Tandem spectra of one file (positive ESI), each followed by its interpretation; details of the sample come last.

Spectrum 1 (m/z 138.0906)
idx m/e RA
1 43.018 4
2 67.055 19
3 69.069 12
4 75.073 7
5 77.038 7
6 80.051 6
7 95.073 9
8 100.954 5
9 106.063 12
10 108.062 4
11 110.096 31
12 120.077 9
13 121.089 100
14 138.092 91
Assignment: Likely formula C8H11NO ([M+H]+, ion C8H12NO+). Confidence 0.71.
Peaks: 43.018 C2H3O+; 67.055 C5H7+; 69.069 C5H9+; 77.038 C6H5+; 110.096 C7H12N+; 138.092 C8H12NO+ (precursor)
Candidates, with the chance of each: 2,4,6-Trimethylpyridine 1-oxide, Cc1cc(C)[n+]([O-])c(C)c1 as [M+H]+ (25%); 1-hydroxy-2,4,5-trimethylpyridin-1-ium, Cc1cc(C)[n+](O)cc1C as [M]+ (13%); 1-hydroxy-2,3,6-trimethylpyridin-1-ium, Cc1ccc(C)[n+](O)c1C as [M]+ (9%); 1-hydroxy-2,3,4-trimethylpyridin-1-ium, Cc1cc[n+](O)c(C)c1C as [M]+ (7%); 2,3,5-trimethyl-1-oxidopyridin-1-ium, Cc1cc(C)c(C)[n+]([O-])c1 as [M+H]+ (4%); none of these (42%)

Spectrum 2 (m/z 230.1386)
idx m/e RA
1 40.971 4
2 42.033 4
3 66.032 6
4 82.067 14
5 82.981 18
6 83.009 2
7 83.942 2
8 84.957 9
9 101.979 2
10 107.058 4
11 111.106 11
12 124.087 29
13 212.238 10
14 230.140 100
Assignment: Tentative composition C12H16N5+. This spectrum alone may not be enough to confirm it.

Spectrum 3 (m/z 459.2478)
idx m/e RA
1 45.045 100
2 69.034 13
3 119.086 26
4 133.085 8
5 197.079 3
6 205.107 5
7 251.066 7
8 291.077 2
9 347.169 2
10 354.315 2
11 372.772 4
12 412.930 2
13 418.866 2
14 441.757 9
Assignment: Low-mass fragments fit 119.086 C9H11+. Tentative formulas, best first: C25H35N2O6+ (73% of fragment height). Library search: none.

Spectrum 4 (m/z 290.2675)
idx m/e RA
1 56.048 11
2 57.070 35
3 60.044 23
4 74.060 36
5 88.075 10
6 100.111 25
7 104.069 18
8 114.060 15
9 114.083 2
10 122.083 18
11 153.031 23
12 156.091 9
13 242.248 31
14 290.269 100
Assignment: Tentative composition C16H36NO3+. Confidence 0.60.
Peaks: 57.070 C4H9+; 60.044 C2H6NO+; 74.060 C3H8NO+; 88.075 C4H10NO+; 100.111 C6H14N+; 104.069 C4H10NO2+; 122.083 C4H12NO3+; 242.248 C15H32NO+; 290.269 C16H36NO3+ (precursor)
Candidates for C16H35NO3 [M+H]+, with the chance of each: 2-[dodecoxy(2-hydroxyethyl)amino]ethanol, CCCCCCCCCCCCON(CCO)CCO (13%); N,N-bis(2-hydroxyethyl)dodecan-1-amine oxide, CCCCCCCCCCCC[N+]([O-])(CCO)CCO (3%); none of these (84%)

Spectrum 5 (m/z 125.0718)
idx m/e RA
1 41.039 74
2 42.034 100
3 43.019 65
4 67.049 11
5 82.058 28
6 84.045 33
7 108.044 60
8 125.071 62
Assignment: Tentative composition C6H9N2O+. Confidence 0.67.
Peaks: 41.039 C3H5+; 42.034 C2H4N+; 43.019 C2H3O+; 84.045 C4H6NO+; 108.044 C6H6NO+; 125.071 C6H9N2O+ (precursor)

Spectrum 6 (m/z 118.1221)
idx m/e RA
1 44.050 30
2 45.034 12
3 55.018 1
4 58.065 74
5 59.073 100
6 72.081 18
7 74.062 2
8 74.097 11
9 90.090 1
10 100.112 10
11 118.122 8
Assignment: Likely N,N-Diethylethanolamine, CCN(CC)CCO (C6H15NO, [M+H]+). Class: Organonitrogen compounds. Confidence 0.80.
Peaks: 44.050 C2H6N+; 45.034 C2H5O+; 58.065 C3H8N+; 72.081 C4H10N+; 74.097 C4H12N+; 100.112 C6H14N+; 118.122 C6H16NO+ (precursor)
Candidates for C6H15NO [M+H]+, with the chance of each: N,N-Diethylethanolamine, CCN(CC)CCO (80%); none of these (20%)

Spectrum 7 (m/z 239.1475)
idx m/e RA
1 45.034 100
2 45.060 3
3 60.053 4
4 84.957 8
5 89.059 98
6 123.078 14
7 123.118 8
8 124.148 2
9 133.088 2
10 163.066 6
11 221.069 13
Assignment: [M+H]+ of C10H22O6; best candidate, uncertain: pentaethylene glycol, OCCOCCOCCOCCOCCO. Confidence 0.64.
Peaks: 45.034 C2H5O+; 89.059 C4H9O2+; 123.118 C9H15+
Candidates for C10H22O6 [M+H]+, with the chance of each: pentaethylene glycol, OCCOCCOCCOCCOCCO (64%); none of these (36%)

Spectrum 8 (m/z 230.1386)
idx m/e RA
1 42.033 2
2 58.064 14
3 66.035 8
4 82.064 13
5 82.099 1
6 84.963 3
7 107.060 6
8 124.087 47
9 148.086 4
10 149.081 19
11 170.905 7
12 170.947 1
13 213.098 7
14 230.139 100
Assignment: Tentative composition C12H16N5+. Class: Diazines. Confidence 0.87.
Peaks: 58.064 C3H8N+; 66.035 C4H4N+; 82.064 C5H8N+; 107.060 C6H7N2+; 124.087 C6H10N3+; 148.086 C8H10N3+; 149.081 C7H9N4+; 230.139 C12H16N5+ (precursor)

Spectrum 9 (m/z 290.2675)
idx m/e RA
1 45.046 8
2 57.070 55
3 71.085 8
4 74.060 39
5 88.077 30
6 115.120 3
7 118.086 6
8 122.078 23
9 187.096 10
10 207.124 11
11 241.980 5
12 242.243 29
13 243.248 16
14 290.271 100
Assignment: [M+H]+ of C16H35NO3; a weak lead is N,N-bis(2-hydroxyethyl)dodecan-1-amine oxide, CCCCCCCCCCCC[N+]([O-])(CCO)CCO or something close to it. This scan alone may not settle the call. Confidence 0.57.
Peaks: 57.070 C4H9+; 71.085 C5H11+; 74.060 C3H8NO+; 88.077 C4H10NO+; 118.086 C5H12NO2+; 290.271 C16H36NO3+ (precursor)
Candidates for C16H35NO3 [M+H]+, with the chance of each: N,N-bis(2-hydroxyethyl)dodecan-1-amine oxide, CCCCCCCCCCCC[N+]([O-])(CCO)CCO (57%); none of these (43%)

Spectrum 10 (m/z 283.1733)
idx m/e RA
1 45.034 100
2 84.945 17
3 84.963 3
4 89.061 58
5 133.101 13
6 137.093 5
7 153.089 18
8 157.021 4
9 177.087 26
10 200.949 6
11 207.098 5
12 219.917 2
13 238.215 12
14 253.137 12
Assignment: Low-mass fragments fit 133.101 C10H13+, 89.061 C4H9O2+, 45.034 C2H5O+. Often a marker: 89.061 (polyethylene glycol unit); isomers are possible. Tentative formulas, best first: C12H27O7+ (36% of fragment height). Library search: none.

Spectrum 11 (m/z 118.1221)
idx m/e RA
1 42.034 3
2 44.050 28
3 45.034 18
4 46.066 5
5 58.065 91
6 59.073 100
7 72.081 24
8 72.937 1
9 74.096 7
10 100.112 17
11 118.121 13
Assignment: Likely N,N-Diethylethanolamine, CCN(CC)CCO (C6H15NO, [M+H]+). Class: Organonitrogen compounds. Confidence 0.80.
Peaks: 44.050 C2H6N+; 45.034 C2H5O+; 46.066 C2H8N+; 58.065 C3H8N+; 72.081 C4H10N+; 74.096 C4H12N+; 100.112 C6H14N+; 118.121 C6H16NO+ (precursor)
Candidates for C6H15NO [M+H]+, with the chance of each: N,N-Diethylethanolamine, CCN(CC)CCO (80%); none of these (20%)

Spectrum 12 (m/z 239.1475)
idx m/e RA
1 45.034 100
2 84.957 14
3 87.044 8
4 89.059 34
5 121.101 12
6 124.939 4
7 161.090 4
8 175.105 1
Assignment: Likely pentaethylene glycol, OCCOCCOCCOCCOCCO (C10H22O6, [M+H]+). Confidence 0.80.
Peaks: 45.034 C2H5O+; 87.044 C4H7O2+; 89.059 C4H9O2+ (piece *CCOCCO); 121.101 C9H13+
Candidates for C10H22O6 [M+H]+, with the chance of each: pentaethylene glycol, OCCOCCOCCOCCOCCO (80%); none of these (20%)

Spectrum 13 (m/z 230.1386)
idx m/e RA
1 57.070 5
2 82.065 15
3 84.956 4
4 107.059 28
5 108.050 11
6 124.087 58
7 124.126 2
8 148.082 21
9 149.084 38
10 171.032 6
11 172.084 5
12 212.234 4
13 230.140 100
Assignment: Composition C12H16N5+; not identified further. This scan alone may not settle the call. Confidence 0.92.
Peaks: 57.070 C4H9+; 82.065 C5H8N+; 107.059 C6H7N2+; 124.087 C6H10N3+; 230.140 C12H16N5+ (precursor)

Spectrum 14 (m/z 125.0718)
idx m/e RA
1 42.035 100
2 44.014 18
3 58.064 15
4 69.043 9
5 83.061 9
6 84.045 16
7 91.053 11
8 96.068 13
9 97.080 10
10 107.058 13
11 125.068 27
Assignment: Likely formula C6H8N2O ([M+H]+, ion C6H9N2O+). Confidence 0.80.
Peaks: 42.035 C2H4N+; 44.014 CH2NO+; 58.064 C3H8N+; 69.043 C3H5N2+; 83.061 C4H7N2+; 84.045 C4H6NO+
Candidates for C6H8N2O [M+H]+, with the chance of each: 2,4-dimethyl-1H-pyrimidin-6-one, Cc1cc(=O)[nH]c(C)n1 (19%); 5-methyl-7,7a-dihydroimidazo[5,1-b][1,3]oxazole, CC1=NCC2OC=CN12 (4%); 2,5-dimethyl-5H-pyrimidin-4-one, CC1=NC(=O)C(C)C=N1 (3%); none of these (74%)

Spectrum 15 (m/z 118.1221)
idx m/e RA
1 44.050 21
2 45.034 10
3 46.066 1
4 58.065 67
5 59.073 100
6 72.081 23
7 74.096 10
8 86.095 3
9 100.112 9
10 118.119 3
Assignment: Likely N,N-Diethylethanolamine, CCN(CC)CCO (C6H15NO, [M+H]+). Confidence 0.80.
Peaks: 44.050 C2H6N+; 45.034 C2H5O+; 58.065 C3H8N+; 72.081 C4H10N+; 74.096 C4H12N+; 100.112 C6H14N+
Candidates for C6H15NO [M+H]+, with the chance of each: N,N-Diethylethanolamine, CCN(CC)CCO (80%); none of these (20%)

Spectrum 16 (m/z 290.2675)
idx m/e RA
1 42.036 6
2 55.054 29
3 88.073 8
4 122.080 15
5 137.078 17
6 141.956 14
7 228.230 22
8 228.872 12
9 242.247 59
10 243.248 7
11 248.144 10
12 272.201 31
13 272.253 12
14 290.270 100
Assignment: Tentative composition C16H36NO3+. Confidence 0.76.
Peaks: 55.054 C4H7+; 122.080 C4H12NO3+; 228.230 C14H30NO+; 242.247 C15H32NO+; 290.270 C16H36NO3+ (precursor)

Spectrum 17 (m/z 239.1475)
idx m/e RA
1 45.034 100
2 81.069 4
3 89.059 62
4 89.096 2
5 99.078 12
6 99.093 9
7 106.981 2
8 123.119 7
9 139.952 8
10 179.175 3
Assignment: Likely pentaethylene glycol, OCCOCCOCCOCCOCCO (C10H22O6, [M+H]+). Class: Organooxygen compounds. Confidence 0.79.
Peaks: 45.034 C2H5O+; 81.069 C6H9+; 89.059 C4H9O2+ (piece *CCOCCO)
Candidates for C10H22O6 [M+H]+, with the chance of each: pentaethylene glycol, OCCOCCOCCOCCOCCO (79%); none of these (21%)

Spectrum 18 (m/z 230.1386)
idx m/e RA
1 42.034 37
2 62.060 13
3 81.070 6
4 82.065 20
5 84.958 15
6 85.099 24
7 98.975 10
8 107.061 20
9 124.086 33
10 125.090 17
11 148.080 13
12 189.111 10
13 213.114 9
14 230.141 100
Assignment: Tentative composition C12H16N5+. This spectrum alone may not be enough to confirm it. Confidence 0.66.
Peaks: 42.034 C2H4N+; 81.070 C6H9+; 82.065 C5H8N+; 107.061 C6H7N2+; 124.086 C6H10N3+; 213.114 C12H13N4+; 230.141 C12H16N5+ (precursor)

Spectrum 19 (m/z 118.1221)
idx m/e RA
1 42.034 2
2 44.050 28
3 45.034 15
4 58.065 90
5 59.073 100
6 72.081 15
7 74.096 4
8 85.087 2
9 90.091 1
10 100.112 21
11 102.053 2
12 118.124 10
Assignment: Likely N,N-Diethylethanolamine, CCN(CC)CCO (C6H15NO, [M+H]+). Confidence 0.80.
Peaks: 44.050 C2H6N+; 45.034 C2H5O+; 58.065 C3H8N+; 72.081 C4H10N+; 74.096 C4H12N+; 100.112 C6H14N+; 118.124 C6H16NO+ (precursor)
Candidates for C6H15NO [M+H]+, with the chance of each: N,N-Diethylethanolamine, CCN(CC)CCO (80%); none of these (20%)

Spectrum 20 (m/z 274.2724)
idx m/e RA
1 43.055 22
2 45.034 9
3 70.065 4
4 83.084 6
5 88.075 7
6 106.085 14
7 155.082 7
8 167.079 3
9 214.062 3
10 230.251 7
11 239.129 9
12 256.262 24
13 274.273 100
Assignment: [M+H]+ of C16H35NO2; a weak lead is Lauryldiethanolamine, CCCCCCCCCCCCN(CCO)CCO or something close to it. Confidence 0.60.
Peaks: 43.055 C3H7+; 45.034 C2H5O+; 70.065 C4H8N+; 88.075 C4H10NO+; 106.085 C4H12NO2+; 256.262 C16H34NO+; 274.273 C16H36NO2+ (precursor)
Candidates, with the chance of each: Lauryldiethanolamine, CCCCCCCCCCCCN(CCO)CCO as [M+H]+ (39%); Palmitic acid, CCCCCCCCCCCCCCCC(=O)O as [M+NH4]+ (8%); none of these (53%)

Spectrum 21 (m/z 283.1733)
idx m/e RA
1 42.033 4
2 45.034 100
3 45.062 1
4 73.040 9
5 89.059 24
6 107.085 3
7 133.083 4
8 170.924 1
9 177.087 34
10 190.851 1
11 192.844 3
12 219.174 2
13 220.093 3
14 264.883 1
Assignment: Low-mass fragments fit 89.059 C4H9O2+, 73.040 C2H5N2O+, 45.034 C2H5O+. Often a marker: 89.059 (polyethylene glycol unit); isomers are possible. Formula: undetermined. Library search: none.

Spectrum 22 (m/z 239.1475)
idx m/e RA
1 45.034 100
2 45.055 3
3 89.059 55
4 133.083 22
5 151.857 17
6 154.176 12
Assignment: [M+H]+ of C10H22O6; best candidate, uncertain: pentaethylene glycol, OCCOCCOCCOCCOCCO. Class: Organooxygen compounds. Confidence 0.65.
Peaks: 45.034 C2H5O+; 89.059 C4H9O2+
Candidates for C10H22O6 [M+H]+, with the chance of each: pentaethylene glycol, OCCOCCOCCOCCOCCO (65%); none of these (35%)

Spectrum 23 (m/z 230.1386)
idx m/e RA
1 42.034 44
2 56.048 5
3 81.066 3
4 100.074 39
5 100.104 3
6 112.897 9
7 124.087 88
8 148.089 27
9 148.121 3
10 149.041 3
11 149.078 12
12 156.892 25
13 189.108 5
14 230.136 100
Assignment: Tentative formulas, best first: C11H20NO4+ (56% of fragment height). Assuming C11H20NO4+: fragments: 100.074 C5H10NO+, 56.048 C3H6N+, 42.034 C2H4N+. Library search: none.

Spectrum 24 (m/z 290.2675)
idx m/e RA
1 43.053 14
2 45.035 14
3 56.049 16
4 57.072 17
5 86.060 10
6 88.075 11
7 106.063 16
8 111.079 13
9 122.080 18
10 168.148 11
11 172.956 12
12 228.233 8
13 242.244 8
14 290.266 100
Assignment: Composition C16H36NO3+; not identified further. This scan alone may not settle the call. Confidence 0.94.
Peaks: 43.053 C3H7+; 45.035 C2H5O+; 56.049 C3H6N+; 86.060 C4H8NO+; 88.075 C4H10NO+; 111.079 C7H11O+; 122.080 C4H12NO3+; 228.233 C14H30NO+; 290.266 C16H36NO3+ (precursor)
Candidates for C16H35NO3 [M+H]+, with the chance of each: N,N-bis(2-hydroxyethyl)dodecan-1-amine oxide, CCCCCCCCCCCC[N+]([O-])(CCO)CCO (20%); N,N-bis(hydroxymethyl)tetradecan-1-amine oxide, CCCCCCCCCCCCCC[N+]([O-])(CO)CO (3%); none of these (77%)

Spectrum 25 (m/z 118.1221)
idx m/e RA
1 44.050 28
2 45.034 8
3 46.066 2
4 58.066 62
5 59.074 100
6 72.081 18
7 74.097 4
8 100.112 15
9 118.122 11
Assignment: Likely N,N-Diethylethanolamine, CCN(CC)CCO (C6H15NO, [M+H]+). Confidence 0.80.
Peaks: 44.050 C2H6N+; 45.034 C2H5O+; 58.066 C3H8N+; 72.081 C4H10N+; 100.112 C6H14N+; 118.122 C6H16NO+ (precursor)
Candidates for C6H15NO [M+H]+, with the chance of each: N,N-Diethylethanolamine, CCN(CC)CCO (80%); none of these (20%)

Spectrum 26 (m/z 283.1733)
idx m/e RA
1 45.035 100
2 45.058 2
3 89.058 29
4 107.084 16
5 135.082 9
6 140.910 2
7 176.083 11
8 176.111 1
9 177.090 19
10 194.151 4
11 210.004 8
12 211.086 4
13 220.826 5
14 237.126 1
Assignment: Low-mass fragments fit 89.058 C4H9O2+, 45.035 C2H5O+. Often a marker: 89.058 (polyethylene glycol unit); isomers are possible. Tentative formulas, best first: C12H27O7+ (44% of fragment height). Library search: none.

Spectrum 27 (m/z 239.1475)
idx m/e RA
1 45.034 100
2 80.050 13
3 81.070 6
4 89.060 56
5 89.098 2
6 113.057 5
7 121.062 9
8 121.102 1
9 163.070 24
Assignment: Likely pentaethylene glycol, OCCOCCOCCOCCOCCO (C10H22O6, [M+H]+). Class: Organooxygen compounds. Confidence 0.79.
Peaks: 45.034 C2H5O+; 81.070 C6H9+; 89.060 C4H9O2+ (piece *CCOCCO)
Candidates for C10H22O6 [M+H]+, with the chance of each: pentaethylene glycol, OCCOCCOCCOCCOCCO (79%); none of these (21%)

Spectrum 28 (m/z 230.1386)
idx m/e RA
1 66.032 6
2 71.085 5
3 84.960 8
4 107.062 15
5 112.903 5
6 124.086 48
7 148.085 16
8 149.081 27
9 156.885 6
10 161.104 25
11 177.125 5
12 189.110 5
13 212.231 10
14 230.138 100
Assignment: Tentative composition C12H16N5+. This spectrum alone may not be enough to confirm it. Confidence 0.67.
Peaks: 66.032 C4H4N+; 71.085 C5H11+; 107.062 C6H7N2+; 124.086 C6H10N3+; 148.085 C8H10N3+; 149.081 C7H9N4+; 230.138 C12H16N5+ (precursor)

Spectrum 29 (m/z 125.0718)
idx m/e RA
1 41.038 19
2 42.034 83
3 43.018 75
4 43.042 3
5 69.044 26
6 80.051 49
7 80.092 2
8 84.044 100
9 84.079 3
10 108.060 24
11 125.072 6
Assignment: Precursor loses CH3NO to 80.051. Low-mass fragments fit 80.051 C5H6N+, 69.044 C3H5N2+, 43.018 C2H3O+, 42.034 C2H4N+, 41.038 C3H5+. Formula: undetermined. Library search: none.

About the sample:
Organism or sample type: Homo sapiens
MS platform: 6545 Q-TOF LC/MS
Study: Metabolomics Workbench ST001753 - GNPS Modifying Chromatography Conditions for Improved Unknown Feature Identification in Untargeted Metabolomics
